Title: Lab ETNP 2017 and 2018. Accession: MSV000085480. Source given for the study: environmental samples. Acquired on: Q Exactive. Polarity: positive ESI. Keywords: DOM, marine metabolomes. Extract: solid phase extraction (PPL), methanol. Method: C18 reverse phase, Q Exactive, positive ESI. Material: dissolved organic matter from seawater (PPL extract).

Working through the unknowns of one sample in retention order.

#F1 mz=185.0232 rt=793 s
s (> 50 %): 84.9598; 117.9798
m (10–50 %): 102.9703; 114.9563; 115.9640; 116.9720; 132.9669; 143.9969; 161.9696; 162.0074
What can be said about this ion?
Reads as inorganic or metal-containing ion.

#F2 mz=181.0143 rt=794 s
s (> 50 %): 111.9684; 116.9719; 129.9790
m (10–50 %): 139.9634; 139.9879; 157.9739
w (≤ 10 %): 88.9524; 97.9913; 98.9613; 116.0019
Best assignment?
Reads as inorganic or metal-containing ion.

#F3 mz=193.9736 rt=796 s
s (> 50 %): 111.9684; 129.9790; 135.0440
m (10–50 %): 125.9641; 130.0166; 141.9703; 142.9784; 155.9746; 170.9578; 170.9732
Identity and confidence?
Reads as inorganic or metal-containing ion.
